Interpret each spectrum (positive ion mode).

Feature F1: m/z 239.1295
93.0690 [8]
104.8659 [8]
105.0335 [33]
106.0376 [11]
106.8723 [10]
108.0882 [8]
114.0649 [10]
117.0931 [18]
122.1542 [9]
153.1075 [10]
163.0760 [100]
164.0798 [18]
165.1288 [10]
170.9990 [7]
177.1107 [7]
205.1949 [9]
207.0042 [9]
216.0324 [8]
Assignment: Tentative composition C13H19O4+. A better scan would help confirm this. Retention 153 s.

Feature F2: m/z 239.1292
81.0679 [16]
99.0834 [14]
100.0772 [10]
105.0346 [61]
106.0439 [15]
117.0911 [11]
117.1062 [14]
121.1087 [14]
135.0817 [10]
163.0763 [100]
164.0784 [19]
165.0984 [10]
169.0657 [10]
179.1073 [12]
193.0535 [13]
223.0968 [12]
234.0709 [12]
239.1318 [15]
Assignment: Tentative composition C13H19O4+. A better scan would help confirm this. Retention 152 s.

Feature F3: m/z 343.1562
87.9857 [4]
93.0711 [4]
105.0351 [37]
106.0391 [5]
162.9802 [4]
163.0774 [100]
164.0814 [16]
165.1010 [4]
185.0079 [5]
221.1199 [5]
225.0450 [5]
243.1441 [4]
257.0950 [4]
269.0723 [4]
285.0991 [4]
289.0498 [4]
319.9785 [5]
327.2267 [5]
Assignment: Composition C20H23O5+; not identified further. A better scan would help confirm this. Much of the strong signal is not assigned to this ion. Retention 152 s.

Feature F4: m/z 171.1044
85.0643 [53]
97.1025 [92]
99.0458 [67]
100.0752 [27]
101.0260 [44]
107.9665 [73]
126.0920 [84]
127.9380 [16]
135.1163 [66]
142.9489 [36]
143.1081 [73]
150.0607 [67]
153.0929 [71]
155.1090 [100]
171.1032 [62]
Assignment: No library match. No formula scored well. Losses from the precursor: H2O to 153.0929, CO to 143.1081, C2H2O3 to 97.1025. Retention 107 s.

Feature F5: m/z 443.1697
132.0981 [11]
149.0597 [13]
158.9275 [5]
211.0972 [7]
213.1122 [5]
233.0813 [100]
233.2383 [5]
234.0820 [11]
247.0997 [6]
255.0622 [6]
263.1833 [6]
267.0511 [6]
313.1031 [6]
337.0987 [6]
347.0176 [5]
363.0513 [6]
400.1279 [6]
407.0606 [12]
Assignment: Tentative composition C22H28NaO8+. A better scan would help confirm this. Retention 94 s.
Fragment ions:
  149.0597 C9H9O2+
  213.1122 C11H17O4+
  233.0813 C13H13O4+
  255.0622 C13H12NaO4+ loss of C9H16O4
  313.1031 C16H18NaO5+ loss of C6H10O3

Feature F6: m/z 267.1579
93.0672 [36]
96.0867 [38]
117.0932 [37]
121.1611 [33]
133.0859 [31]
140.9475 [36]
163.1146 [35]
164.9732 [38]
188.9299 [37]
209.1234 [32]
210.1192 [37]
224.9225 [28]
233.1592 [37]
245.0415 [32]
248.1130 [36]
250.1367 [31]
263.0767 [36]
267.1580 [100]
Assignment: Tentative composition C15H23O4+. A better scan would help confirm this. Much of the strong signal is not assigned to this ion. Retention 136 s.

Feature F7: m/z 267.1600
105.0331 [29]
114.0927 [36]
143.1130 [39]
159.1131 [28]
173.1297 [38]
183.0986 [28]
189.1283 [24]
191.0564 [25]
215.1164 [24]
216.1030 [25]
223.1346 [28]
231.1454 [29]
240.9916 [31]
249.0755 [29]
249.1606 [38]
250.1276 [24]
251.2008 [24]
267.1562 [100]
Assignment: Tentative composition C15H23O4+. A better scan would help confirm this. Much of the strong signal is not assigned to this ion. Retention 100 s.

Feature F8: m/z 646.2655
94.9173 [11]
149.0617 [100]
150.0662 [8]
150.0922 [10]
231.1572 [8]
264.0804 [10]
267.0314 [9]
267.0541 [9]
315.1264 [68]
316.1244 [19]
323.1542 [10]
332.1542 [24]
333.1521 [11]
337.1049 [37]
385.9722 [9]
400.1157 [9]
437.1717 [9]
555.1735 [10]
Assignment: Tentative composition C36H40NO10+. Another ion of the same compound would help confirm this. Retention 137 s.
Fragment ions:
  231.1572 C12H23O4+
  315.1264 C11H23O10+
  316.1244 C10H22NO10+
  332.1542 C11H26NO10+
  333.1521 C15H25O8+
  337.1049 C20H17O5+
  400.1157 C24H18NO5+
  437.1717 C29H25O4+

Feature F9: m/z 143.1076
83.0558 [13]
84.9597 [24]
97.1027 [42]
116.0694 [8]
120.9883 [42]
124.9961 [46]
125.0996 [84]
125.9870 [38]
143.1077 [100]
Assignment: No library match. No formula scored well. Losses from the precursor: CH2O2 to 97.1027. Retention 96 s.

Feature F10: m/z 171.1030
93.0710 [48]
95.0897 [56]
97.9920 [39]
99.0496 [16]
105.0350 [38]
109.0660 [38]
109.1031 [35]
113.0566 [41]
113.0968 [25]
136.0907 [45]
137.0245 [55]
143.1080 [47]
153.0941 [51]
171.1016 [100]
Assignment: Tentative composition C9H15O3+. A better scan would help confirm this. Retention 172 s.

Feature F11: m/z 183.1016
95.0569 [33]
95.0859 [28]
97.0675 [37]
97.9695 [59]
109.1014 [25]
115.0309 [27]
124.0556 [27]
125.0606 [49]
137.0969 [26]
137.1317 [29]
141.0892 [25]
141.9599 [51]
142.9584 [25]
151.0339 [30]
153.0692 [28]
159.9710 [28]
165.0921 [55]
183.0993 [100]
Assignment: Composition C10H15O3+; not identified further. Much of the strong signal is not assigned to this ion. Retention 125 s.

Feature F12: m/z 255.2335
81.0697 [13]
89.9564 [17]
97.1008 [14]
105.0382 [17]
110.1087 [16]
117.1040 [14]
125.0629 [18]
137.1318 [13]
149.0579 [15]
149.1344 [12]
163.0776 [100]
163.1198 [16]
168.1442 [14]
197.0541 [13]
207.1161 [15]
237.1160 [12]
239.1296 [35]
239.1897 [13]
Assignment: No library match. No formula scored well. By mass alone: 81.0697 C6H9+. Retention 152 s.

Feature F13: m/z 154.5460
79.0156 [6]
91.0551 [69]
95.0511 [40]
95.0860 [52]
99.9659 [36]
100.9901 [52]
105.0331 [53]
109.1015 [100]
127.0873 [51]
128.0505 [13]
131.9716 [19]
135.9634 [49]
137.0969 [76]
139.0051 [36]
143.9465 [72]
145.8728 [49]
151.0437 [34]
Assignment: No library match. No formula scored well. Retention 174 s.

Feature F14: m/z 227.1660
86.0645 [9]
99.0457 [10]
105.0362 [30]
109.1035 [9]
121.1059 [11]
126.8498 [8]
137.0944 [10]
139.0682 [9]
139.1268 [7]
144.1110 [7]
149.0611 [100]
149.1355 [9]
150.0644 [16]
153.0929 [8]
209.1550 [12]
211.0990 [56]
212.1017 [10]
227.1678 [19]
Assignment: Tentative composition C13H23O3+. A better scan would help confirm this. Much of the strong signal is not assigned to this ion. Retention 133 s.

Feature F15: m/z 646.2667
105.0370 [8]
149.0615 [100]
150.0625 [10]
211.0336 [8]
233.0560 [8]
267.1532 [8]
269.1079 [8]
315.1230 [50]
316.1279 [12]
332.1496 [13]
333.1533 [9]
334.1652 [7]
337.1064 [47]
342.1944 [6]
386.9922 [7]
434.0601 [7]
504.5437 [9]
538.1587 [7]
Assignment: Tentative composition C36H40NO10+. Another ion of the same compound would help confirm this. Retention 136 s.

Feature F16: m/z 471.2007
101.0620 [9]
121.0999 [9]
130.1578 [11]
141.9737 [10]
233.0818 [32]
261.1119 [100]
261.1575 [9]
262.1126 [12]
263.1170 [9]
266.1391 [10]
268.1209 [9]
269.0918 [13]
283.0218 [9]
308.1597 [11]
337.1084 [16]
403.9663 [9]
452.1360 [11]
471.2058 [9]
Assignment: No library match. No formula scored well. By mass alone: 130.1578 C8H20N+, 121.0999 C9H13+. Retention 134 s.

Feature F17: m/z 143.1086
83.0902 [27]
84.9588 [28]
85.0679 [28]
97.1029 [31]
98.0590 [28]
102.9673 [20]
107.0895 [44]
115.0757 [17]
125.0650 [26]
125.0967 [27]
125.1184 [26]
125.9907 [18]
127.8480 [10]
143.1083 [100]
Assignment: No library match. No formula scored well. Losses from the precursor: H2O to 125.0967, C2H4 to 115.0757, CH2O2 to 97.1029. By mass alone: 115.0757 C6H11O2+. Retention 166 s.

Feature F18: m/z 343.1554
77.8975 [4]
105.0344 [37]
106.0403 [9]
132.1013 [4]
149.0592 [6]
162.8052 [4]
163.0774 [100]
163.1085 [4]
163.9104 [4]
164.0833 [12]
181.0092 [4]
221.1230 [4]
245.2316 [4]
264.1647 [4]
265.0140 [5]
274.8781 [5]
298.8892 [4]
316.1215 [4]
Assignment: Composition C20H23O5+; not identified further. A better scan would help confirm this. Much of the strong signal is not assigned to this ion. Retention 117 s.

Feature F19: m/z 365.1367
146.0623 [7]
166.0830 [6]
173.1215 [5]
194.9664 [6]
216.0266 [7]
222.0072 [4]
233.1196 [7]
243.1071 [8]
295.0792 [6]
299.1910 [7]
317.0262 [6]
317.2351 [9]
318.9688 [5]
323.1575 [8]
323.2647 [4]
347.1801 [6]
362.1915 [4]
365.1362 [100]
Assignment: Composition C20H22NaO5+; not identified further. Another ion of the same compound would help confirm this. Retention 153 s.

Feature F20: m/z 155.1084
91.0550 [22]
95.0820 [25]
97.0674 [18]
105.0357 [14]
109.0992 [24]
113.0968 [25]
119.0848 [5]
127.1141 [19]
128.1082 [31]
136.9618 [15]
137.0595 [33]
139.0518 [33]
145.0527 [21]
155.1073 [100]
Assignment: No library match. No formula scored well. Losses from the precursor: C2H2O to 113.0968. Retention 115 s.

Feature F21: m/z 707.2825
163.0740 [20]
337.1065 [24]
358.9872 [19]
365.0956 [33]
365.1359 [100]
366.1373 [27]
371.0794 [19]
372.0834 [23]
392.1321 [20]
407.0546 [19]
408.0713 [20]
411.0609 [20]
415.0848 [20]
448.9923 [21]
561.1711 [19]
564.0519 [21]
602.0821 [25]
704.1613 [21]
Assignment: Tentative composition C40H44NaO10+. Another ion of the same compound would help confirm this. Retention 173 s.

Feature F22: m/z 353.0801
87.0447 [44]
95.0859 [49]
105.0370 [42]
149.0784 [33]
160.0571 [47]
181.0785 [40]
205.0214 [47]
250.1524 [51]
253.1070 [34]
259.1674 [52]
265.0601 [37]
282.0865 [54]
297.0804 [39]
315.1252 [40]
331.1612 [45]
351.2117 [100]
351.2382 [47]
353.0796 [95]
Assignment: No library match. No formula scored well. By mass alone: 95.0859 C7H11+, 87.0447 C4H7O2+. Retention 160 s.

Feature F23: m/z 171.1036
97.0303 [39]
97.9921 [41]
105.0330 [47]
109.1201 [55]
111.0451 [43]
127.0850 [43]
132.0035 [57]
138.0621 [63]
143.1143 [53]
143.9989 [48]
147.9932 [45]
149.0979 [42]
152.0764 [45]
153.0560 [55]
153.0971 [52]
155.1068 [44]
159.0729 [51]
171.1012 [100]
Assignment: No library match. No formula scored well. By mass alone: 155.1068 C9H15O2+. Retention 95 s.

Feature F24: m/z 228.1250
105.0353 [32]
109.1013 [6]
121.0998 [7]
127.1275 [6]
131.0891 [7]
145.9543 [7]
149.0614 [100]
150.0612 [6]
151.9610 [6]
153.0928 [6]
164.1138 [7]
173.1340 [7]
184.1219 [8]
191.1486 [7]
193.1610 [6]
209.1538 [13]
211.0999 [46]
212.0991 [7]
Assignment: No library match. No formula scored well. By mass alone: 121.0998 C9H13+, 109.1013 C8H13+. Retention 170 s.

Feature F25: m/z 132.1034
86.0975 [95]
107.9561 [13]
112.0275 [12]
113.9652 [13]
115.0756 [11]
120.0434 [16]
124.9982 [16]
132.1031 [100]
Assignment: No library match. No formula scored well. Losses from the precursor: NH3 to 115.0756, CH2O2 to 86.0975. By mass alone: 115.0756 C6H11O2+. Retention 127 s.

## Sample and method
Species: Homo sapiens
Mass spectrometer: maXis
Preparation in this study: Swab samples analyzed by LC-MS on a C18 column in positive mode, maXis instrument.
Material: surfboard swab
Method: C18 column, positive mode, maXis
Study: Surferbiome London
